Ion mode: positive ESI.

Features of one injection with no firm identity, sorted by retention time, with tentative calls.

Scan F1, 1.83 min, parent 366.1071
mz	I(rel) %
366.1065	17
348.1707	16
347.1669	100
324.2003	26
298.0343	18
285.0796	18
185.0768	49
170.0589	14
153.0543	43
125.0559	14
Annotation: Fragments with one fitting formula: 153.0543 C8H9O3+.

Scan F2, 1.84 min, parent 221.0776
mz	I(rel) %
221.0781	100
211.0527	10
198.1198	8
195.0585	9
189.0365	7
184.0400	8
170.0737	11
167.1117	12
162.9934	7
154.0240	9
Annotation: Ion formula probably C10H14NaO4+. This scan alone may not settle the call.

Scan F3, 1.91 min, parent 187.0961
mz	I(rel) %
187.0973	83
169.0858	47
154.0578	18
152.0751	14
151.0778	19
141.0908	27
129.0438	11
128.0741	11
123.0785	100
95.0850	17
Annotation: The ion is C9H15O4+. This scan alone may not settle the call.

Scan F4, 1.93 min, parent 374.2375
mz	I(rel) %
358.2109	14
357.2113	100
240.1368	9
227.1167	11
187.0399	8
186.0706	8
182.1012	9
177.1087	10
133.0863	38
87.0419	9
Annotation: Likely formula C15H32O9 ([M+NH4]+, ion C15H36NO9+). Class: Glycerolipids. This scan alone may not settle the call. (p = 0.91).
Annotated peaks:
133.0863 C6H13O3+
182.1012 C6H16NO5+ (loss of C9H20O4)
357.2113 C15H33O9+ (loss of NH3)
Ranked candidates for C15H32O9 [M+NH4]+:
5% OCCOCCOCCOCCOCC(O)COCCOCCO (in silico)
5% 1,3-bis[2-[2-(2-hydroxyethoxy)ethoxy]ethoxy]propan-2-ol, OCCOCCOCCOCC(O)COCCOCCOCCO
3% OCCOCCOCCOCCOCCOCC(O)COCCO (in silico)
87% not listed

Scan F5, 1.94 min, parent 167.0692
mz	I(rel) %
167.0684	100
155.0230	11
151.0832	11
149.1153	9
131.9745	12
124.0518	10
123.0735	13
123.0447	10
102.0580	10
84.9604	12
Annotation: Ion formula probably C9H11O3+. This scan alone may not settle the call.

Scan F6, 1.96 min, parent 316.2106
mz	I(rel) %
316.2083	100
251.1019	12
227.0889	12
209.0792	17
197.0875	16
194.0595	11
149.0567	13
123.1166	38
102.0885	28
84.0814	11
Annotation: Fragments with one fitting formula: 123.1166 C9H15+.

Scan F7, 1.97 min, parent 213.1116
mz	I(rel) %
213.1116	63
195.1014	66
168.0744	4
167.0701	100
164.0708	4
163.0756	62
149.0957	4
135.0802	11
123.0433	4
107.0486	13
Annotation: Tentatively 4-(3-hydroxypropyl)-2,6-dimethoxyphenol, COc1cc(CCCO)cc(OC)c1O (C11H16O4, [M+H]+). Class: Phenols. (p = 0.57).
Annotated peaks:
107.0486 C7H7O+ (loss of C4H10O3)
135.0802 C9H11O+ (loss of C2H6O3)
163.0756 C10H11O2+ (loss of CH6O2)
167.0701 C9H11O3+ (loss of C2H6O)
195.1014 C11H15O3+ (loss of H2O)
213.1116 C11H17O4+ precursor
Ranked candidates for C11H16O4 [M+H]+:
57% 4-(3-hydroxypropyl)-2,6-dimethoxyphenol, COc1cc(CCCO)cc(OC)c1O
43% not listed

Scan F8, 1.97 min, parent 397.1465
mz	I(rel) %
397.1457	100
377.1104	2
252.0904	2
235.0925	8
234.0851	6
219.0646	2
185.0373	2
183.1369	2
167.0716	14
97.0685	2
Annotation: Likely formula C17H26O9 ([M+Na]+, ion C17H26NaO9+).

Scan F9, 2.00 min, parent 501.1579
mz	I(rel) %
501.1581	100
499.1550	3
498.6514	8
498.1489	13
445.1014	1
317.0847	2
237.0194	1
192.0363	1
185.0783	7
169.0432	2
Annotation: Ion formula probably C20H30NaO13+. Another ion of the same compound would help confirm this.

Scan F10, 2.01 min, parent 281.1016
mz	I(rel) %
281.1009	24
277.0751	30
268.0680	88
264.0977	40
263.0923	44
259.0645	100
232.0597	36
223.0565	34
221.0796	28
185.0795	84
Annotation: Ion formula probably C14H17O6+.

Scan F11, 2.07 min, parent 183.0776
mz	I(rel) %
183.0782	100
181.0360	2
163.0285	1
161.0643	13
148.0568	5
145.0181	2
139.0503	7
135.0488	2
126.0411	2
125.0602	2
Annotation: Ion formula probably C6H16O4P+. This scan alone may not settle the call.

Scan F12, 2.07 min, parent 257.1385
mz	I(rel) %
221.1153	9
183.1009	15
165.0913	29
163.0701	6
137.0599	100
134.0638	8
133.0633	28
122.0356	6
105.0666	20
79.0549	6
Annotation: The ion is C13H21O5+. This scan alone may not settle the call. (p = 0.90).
Annotated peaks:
79.0549 C6H7+ (loss of C7H14O5)
137.0599 C8H9O2+ (loss of C5H12O3)
165.0913 C10H13O2+ (loss of C3H8O3)
183.1009 C10H15O3+ (loss of C3H6O2)

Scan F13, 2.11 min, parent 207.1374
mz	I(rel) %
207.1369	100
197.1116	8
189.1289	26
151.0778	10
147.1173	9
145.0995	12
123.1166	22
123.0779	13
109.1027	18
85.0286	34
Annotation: The ion is C13H19O2+.

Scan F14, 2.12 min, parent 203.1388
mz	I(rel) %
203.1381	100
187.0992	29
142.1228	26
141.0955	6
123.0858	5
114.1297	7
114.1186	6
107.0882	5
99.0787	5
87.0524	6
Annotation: The ion is C9H19N2O3+. This scan alone may not settle the call.

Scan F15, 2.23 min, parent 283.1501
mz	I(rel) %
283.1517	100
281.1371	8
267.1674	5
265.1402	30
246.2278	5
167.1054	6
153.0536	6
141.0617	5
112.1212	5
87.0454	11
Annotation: Ion formula probably C13H24NaO5+. This scan alone may not settle the call.

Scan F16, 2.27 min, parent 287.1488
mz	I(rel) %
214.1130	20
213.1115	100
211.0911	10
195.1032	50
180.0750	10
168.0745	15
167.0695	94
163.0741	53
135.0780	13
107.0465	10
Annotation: Ion formula probably C14H23O6+. This scan alone may not settle the call. (p = 0.88).
Annotated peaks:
167.0695 C9H11O3+ (loss of C5H12O3)
213.1115 C11H17O4+ (loss of C3H6O2)

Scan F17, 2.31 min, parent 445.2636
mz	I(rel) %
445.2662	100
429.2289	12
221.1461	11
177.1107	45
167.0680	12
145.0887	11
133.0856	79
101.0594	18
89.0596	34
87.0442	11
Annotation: Fragments with one fitting formula: 133.0856 C6H13O3+, 101.0594 C5H9O2+, 89.0596 C4H9O2+, 87.0442 C4H7O2+.

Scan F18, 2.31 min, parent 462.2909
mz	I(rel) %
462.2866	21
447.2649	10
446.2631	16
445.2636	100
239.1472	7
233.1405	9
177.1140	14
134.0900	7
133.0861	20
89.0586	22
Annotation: Ion formula probably C19H44NO11+. Another ion of the same compound would help confirm this. (p = 0.75).
Annotated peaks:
89.0586 C4H9O2+
133.0861 C6H13O3+
177.1140 C11H15NO+•
239.1472 C10H23O6+
445.2636 C19H41O11+ (loss of NH3)
462.2866 C19H44NO11+ precursor

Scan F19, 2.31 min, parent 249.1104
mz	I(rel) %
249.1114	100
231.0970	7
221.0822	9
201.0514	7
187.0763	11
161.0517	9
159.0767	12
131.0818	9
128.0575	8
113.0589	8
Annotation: Ion formula probably C14H17O4+. This scan alone may not settle the call.

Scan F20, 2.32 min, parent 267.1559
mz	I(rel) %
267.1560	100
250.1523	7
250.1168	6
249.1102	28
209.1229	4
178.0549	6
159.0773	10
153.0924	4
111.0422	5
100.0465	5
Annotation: Ion formula probably C13H24NaO4+. This scan alone may not settle the call.

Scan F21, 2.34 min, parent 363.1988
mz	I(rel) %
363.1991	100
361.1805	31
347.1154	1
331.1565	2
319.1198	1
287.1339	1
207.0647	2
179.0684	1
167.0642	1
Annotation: The ion is C15H32NaO8+. Another ion of the same compound would help confirm this.

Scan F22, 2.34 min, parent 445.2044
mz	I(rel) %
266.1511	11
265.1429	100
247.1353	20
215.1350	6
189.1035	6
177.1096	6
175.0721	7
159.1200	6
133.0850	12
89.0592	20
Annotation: [M+H]+ of C21H32O10; a weak lead is dihydrophaseic acid 4-O-glucoside, CC(C=CC1(O)C2(C)COC1(C)CC(OC1OC(CO)C(O)C(O)C1O)C2)=CC(=O)O or something close to it. This scan alone may not settle the call. (p = 0.56).
Annotated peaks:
89.0592 C4H9O2+
133.0850 C6H13O3+
265.1429 C15H21O4+ (loss of C6H12O6)
266.1511 C15H22O4+•
Ranked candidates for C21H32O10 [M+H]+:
56% dihydrophaseic acid 4-O-glucoside, CC(C=CC1(O)C2(C)COC1(C)CC(OC1OC(CO)C(O)C(O)C1O)C2)=CC(=O)O
44% not listed

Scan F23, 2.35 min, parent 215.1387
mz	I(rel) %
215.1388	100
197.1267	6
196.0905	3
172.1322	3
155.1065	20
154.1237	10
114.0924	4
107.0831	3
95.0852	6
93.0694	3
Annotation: Tentatively Dethiobiotin, CC1NC(=O)NC1CCCCCC(=O)O (C10H18N2O3, [M+H]+). (p = 0.58).
Annotated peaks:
93.0694 C7H9+ (loss of C3H10N2O3)
95.0852 C7H11+ (loss of C3H8N2O3)
155.1065 C9H15O2+ (loss of CH4N2O)
172.1322 C9H18NO2+ (loss of HNCO)
215.1388 C10H19N2O3+ precursor
Ranked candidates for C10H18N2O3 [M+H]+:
58% Dethiobiotin, CC1NC(=O)NC1CCCCCC(=O)O
42% not listed

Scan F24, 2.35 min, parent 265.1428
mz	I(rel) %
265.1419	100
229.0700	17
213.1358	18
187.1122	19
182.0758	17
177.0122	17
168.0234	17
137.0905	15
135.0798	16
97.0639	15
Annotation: Ion formula probably C15H21O4+. May be an in-source fragment.

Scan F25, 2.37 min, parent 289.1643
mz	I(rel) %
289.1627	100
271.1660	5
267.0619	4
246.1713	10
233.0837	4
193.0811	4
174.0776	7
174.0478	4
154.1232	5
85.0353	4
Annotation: The ion is C14H25O6+. This scan alone may not settle the call.

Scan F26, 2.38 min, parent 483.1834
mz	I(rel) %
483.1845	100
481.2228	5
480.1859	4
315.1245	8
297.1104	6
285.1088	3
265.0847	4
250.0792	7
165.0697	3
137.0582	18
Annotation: The ion is C21H32NaO11+. Another ion of the same compound would help confirm this.

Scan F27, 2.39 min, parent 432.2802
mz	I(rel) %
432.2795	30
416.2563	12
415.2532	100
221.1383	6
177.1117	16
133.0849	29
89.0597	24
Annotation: [M+NH4]+ of C18H38O10, probably Nonaethylene glycol, OCCOCCOCCOCCOCCOCCOCCOCCOCCO. Class: Organooxygen compounds. (p = 0.87).
Annotated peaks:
89.0597 C4H9O2+
133.0849 C6H13O3+
177.1117 C8H17O4+
221.1383 C10H21O5+
415.2532 C18H39O10+ (loss of NH3)
432.2795 C18H42NO10+ precursor
Ranked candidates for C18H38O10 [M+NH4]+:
87% Nonaethylene glycol, OCCOCCOCCOCCOCCOCCOCCOCCOCCO
13% not listed

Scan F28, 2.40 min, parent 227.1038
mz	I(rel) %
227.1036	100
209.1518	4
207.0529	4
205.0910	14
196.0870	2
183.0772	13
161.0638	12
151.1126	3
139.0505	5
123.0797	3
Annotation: Unassigned.

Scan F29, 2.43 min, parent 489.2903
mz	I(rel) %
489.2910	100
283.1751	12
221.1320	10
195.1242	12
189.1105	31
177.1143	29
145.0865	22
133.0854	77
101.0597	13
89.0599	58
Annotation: The ion is C21H45O12+. This scan alone may not settle the call. (p = 0.91).
Annotated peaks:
89.0599 C4H9O2+
101.0597 C5H9O2+
133.0854 C6H13O3+
145.0865 C7H13O3+
221.1320 C17H17+
283.1751 C12H27O7+
489.2910 C21H45O12+ precursor
Ranked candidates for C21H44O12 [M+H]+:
31% OCCOCCOCC(COCCOCCO)(COCCOCCO)COCCOCCO
6% OCCOCCOCCOCC(COCCOCCOCCO)OCCOCCOCCO
4% COC(O)COCCOCCOCCOCCOCCOCCOCCOCCOCCO
59% not listed

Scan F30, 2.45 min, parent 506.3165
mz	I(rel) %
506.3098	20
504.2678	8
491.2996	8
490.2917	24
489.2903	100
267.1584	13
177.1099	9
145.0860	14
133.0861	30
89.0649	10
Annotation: Losses from the precursor: NH3 to 489.2903. Fragments with one fitting formula: 145.0860 C7H13O3+, 133.0861 C6H13O3+.
